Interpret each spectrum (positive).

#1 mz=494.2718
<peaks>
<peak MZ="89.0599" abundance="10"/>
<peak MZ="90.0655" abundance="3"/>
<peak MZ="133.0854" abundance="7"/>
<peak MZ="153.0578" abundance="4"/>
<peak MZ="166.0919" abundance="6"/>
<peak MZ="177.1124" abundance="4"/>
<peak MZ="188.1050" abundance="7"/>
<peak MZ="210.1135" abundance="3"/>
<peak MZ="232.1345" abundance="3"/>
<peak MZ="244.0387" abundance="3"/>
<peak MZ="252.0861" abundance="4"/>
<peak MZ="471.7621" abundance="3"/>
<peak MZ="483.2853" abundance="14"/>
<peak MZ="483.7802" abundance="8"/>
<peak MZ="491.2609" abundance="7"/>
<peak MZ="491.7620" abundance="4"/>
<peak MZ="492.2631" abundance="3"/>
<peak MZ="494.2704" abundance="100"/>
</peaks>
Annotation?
The ion is C24H41NNaO8+. This ion alone may not settle the call. Retention time: 3.3 min.

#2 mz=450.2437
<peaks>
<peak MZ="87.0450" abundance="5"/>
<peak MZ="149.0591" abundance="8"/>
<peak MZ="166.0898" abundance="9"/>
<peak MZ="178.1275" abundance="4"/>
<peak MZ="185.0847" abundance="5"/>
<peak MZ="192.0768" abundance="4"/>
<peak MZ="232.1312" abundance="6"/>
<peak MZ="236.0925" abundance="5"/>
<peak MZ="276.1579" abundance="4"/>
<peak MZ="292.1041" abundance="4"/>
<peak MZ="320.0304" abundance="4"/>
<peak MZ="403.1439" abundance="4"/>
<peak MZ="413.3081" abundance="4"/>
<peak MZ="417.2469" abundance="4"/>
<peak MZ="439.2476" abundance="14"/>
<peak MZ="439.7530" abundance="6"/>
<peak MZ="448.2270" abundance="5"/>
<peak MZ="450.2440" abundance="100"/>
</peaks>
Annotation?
Ion formula probably C22H37NNaO7+. This ion alone may not settle the call. Retention time: 3.2 min.

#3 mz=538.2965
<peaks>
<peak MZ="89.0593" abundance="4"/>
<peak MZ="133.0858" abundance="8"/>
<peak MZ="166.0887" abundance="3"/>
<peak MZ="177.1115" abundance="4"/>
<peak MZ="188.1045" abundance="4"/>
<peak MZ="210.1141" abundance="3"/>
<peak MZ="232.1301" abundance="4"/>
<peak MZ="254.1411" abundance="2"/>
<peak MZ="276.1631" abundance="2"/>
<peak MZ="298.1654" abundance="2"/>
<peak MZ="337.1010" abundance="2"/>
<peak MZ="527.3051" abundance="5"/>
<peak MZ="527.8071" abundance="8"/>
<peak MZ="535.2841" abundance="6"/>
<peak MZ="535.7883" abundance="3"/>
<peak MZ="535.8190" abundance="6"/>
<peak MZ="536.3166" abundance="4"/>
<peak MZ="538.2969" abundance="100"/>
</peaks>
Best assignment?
Ion formula probably C26H45NNaO9+. This ion alone may not settle the call. Retention time: 3.3 min.

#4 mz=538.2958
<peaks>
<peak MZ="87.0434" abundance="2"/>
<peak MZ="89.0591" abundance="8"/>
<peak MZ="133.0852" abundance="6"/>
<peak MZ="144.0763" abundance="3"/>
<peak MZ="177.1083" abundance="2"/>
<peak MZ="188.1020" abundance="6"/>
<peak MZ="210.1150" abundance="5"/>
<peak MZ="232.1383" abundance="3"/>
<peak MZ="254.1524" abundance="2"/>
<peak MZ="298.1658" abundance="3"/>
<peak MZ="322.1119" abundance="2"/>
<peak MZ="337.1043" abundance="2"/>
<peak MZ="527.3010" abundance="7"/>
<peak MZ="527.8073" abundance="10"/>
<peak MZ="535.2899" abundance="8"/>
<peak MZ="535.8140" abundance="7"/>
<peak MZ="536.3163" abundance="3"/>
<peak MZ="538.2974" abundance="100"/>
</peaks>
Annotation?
Ion formula probably C26H45NNaO9+. This ion alone may not settle the call. Retention time: 3.3 min.

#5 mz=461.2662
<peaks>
<peak MZ="89.0604" abundance="28"/>
<peak MZ="133.0858" abundance="25"/>
<peak MZ="155.1019" abundance="5"/>
<peak MZ="166.0887" abundance="10"/>
<peak MZ="167.0920" abundance="4"/>
<peak MZ="175.0960" abundance="6" label="C8H15O4+"/>
<peak MZ="177.1153" abundance="18" label="C11H15NO+•"/>
<peak MZ="188.1052" abundance="11"/>
<peak MZ="210.1207" abundance="5"/>
<peak MZ="232.1263" abundance="12"/>
<peak MZ="233.0770" abundance="19" label="C8H13N2O6+"/>
<peak MZ="233.1164" abundance="6" label="C14H17O3+"/>
<peak MZ="234.0826" abundance="6"/>
<peak MZ="251.1610" abundance="100" label="C10H23N2O5+"/>
<peak MZ="252.1589" abundance="14" label="C14H22NO3+"/>
<peak MZ="270.0683" abundance="5"/>
<peak MZ="273.0803" abundance="5"/>
<peak MZ="275.1323" abundance="4"/>
</peaks>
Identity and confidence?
Ion formula probably C25H37N2O6+. This scan alone may not settle the call. Retention time: 3.2 min.

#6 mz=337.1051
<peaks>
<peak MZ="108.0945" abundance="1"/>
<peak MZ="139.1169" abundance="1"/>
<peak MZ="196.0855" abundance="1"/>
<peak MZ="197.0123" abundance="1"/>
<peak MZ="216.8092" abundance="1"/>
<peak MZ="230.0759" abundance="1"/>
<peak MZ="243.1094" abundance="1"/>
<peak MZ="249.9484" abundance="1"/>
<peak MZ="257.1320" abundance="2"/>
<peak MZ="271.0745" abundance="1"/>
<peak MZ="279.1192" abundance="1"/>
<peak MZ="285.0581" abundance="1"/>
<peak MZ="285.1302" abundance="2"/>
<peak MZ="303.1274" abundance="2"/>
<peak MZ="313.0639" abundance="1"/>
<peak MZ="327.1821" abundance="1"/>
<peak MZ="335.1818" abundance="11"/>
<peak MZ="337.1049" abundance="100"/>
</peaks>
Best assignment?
Ion formula probably C18H18NaO5+. This scan alone may not settle the call. Retention time: 3.2 min.

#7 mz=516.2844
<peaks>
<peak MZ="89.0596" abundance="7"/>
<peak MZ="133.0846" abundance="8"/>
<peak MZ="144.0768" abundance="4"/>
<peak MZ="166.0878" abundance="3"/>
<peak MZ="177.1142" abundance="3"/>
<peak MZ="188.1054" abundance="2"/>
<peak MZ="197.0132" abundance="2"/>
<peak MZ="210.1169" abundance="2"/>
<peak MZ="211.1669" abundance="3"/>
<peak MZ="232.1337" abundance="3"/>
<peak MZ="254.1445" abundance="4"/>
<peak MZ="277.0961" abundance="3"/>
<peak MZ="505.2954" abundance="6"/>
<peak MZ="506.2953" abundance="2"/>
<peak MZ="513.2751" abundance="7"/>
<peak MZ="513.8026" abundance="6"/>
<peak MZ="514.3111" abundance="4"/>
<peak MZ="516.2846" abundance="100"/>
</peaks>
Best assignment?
Small ions: 89.0596 C4H9O2+. Possible markers: 89.0596 (polyethylene glycol unit). No formula scored well. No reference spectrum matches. Retention time: 3.3 min.

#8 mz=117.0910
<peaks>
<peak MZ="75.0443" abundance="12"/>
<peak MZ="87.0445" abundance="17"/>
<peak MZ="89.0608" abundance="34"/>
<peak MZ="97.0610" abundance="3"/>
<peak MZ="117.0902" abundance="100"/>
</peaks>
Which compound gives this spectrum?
C6H13O2+; most likely C6H12O2 as [M+H]+. No structure assigned. Retention time: 3.3 min.

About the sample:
Sample origin: Homo sapiens
Mass spectrometer: maXis
Preparation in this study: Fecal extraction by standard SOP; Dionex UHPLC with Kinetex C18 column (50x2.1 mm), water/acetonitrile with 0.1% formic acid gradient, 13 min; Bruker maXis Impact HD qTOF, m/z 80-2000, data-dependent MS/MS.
This injection: material: feces
Data set: Danone fermentation study
MassIVE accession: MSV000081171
